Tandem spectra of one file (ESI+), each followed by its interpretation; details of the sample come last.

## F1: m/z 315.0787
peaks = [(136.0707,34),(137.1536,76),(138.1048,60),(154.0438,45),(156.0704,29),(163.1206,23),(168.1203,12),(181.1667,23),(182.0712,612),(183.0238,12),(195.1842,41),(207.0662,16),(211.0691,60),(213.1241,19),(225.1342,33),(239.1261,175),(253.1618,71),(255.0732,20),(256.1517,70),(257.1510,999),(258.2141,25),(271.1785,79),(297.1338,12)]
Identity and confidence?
Tentative composition C10H16N2NaO8+. This scan alone may not settle the call. Some main peaks are unassigned, so the spectrum may be mixed. RT 1.9 min.

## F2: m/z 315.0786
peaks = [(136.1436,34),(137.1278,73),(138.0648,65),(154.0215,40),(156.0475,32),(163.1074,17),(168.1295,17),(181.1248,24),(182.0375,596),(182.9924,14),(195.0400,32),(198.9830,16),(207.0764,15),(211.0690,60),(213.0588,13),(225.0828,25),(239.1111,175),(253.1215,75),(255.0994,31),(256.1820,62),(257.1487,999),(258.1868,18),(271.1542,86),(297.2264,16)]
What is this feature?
Tentative composition C10H16N2NaO8+. This scan alone may not settle the call. Some main peaks are unassigned, so the spectrum may be mixed. RT 1.9 min.

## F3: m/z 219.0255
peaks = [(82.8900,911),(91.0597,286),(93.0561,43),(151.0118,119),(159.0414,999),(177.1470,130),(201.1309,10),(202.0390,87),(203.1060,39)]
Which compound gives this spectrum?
Reads as inorganic or metal-containing ion. This scan alone may not settle the call. Estimated probability 0.76. RT 1.8 min.

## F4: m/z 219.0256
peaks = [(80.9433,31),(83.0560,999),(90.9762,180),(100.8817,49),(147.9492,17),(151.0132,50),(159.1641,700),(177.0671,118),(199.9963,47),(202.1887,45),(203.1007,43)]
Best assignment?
Reads as inorganic or metal-containing ion. This scan alone may not settle the call. Estimated probability 0.77. RT 1.9 min.

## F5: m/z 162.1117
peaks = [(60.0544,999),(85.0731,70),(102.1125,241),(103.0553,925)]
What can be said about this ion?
Tentative composition C7H16NO3+. This scan alone may not settle the call. Some main peaks are unassigned, so the spectrum may be mixed. RT 1.9 min.

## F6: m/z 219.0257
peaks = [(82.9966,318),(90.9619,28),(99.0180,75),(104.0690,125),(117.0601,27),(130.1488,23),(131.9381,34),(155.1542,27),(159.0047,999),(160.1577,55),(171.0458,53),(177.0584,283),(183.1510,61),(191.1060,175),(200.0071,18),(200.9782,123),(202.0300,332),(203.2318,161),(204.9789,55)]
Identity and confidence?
Reads as inorganic or metal-containing ion. This scan alone may not settle the call. Estimated probability 0.78. RT 1.9 min.

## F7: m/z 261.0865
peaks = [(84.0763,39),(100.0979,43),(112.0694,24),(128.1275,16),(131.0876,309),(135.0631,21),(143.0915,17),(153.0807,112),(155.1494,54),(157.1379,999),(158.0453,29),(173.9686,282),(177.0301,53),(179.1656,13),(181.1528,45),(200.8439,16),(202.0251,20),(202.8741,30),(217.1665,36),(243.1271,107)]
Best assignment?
The ion is C8H18N2NaO4S+. This scan alone may not settle the call. Some main peaks are unassigned, so the spectrum may be mixed. RT 1.8 min.

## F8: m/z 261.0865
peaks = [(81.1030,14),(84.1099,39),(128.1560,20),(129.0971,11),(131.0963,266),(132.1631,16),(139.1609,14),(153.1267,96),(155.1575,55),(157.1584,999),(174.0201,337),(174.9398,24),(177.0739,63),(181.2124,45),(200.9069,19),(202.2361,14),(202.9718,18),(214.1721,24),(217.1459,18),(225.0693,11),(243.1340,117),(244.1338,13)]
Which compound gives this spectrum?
The ion is C8H18N2NaO4S+. This scan alone may not settle the call. Some main peaks are unassigned, so the spectrum may be mixed. RT 1.9 min.

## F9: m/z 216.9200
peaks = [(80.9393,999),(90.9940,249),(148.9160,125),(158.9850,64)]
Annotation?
Reads as inorganic or metal-containing ion. Estimated probability 0.65. RT 1.8 min.

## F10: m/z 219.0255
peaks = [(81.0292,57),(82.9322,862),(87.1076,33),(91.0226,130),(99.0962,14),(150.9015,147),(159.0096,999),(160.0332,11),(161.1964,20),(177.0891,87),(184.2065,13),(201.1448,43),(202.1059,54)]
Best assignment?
Reads as inorganic or metal-containing ion. This scan alone may not settle the call. Estimated probability 0.78. RT 1.8 min.

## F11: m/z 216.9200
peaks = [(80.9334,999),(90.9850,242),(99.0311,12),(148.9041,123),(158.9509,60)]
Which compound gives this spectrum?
Reads as inorganic or metal-containing ion. Estimated probability 0.80. RT 1.8 min.

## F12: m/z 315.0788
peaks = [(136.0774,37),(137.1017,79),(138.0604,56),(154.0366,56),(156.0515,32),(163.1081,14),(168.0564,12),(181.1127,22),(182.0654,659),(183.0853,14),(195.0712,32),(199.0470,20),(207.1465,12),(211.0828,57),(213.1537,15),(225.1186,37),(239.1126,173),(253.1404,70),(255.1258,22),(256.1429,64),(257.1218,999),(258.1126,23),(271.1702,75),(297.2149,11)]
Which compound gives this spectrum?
Tentative composition C10H16N2NaO8+. This scan alone may not settle the call. Some main peaks are unassigned, so the spectrum may be mixed. RT 1.9 min.

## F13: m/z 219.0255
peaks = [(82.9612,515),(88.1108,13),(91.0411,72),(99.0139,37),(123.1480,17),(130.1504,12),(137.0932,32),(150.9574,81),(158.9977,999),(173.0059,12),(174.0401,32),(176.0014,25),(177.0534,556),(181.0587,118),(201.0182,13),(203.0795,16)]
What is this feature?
Reads as inorganic or metal-containing ion. This scan alone may not settle the call. Estimated probability 0.77. RT 1.9 min.

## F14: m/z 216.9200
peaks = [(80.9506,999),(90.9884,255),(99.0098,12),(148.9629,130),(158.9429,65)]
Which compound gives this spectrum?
Reads as inorganic or metal-containing ion. Estimated probability 0.80. RT 1.8 min.

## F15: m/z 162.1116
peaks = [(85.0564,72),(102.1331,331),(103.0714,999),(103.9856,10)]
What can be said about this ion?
Tentative composition C7H16NO3+. Some main peaks are unassigned, so the spectrum may be mixed. RT 1.9 min.

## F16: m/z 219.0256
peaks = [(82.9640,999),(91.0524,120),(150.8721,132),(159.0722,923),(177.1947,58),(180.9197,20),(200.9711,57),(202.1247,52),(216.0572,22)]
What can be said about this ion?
Reads as inorganic or metal-containing ion. This scan alone may not settle the call. Estimated probability 0.78. RT 1.8 min.

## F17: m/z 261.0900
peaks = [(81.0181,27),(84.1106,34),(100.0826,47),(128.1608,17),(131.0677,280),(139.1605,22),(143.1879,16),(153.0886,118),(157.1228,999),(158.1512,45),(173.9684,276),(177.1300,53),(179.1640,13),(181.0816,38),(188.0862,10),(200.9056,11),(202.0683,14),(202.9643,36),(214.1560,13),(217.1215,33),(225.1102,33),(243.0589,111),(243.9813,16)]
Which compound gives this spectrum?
Tentative composition C8H18N2NaO4S+. This scan alone may not settle the call. Some main peaks are unassigned, so the spectrum may be mixed. RT 1.9 min.

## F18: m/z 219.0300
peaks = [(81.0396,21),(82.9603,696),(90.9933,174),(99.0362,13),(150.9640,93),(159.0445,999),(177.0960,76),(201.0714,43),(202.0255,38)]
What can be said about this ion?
Reads as inorganic or metal-containing ion. This scan alone may not settle the call. Estimated probability 0.78. RT 1.8 min.

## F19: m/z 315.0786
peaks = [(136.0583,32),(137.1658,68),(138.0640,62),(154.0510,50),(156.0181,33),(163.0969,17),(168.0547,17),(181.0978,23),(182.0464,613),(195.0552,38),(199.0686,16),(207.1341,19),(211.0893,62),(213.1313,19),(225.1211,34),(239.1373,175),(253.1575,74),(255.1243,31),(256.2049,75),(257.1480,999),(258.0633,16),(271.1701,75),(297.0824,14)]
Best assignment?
Tentative composition C10H16N2NaO8+. This scan alone may not settle the call. Some main peaks are unassigned, so the spectrum may be mixed. RT 1.9 min.

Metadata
Mass spectrometer: LTQ Orbitrap Velos (Thermo Scientific)
Run type: pooled QC
Data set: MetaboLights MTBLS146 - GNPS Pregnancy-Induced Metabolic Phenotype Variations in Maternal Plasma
Tags: Homo sapiens
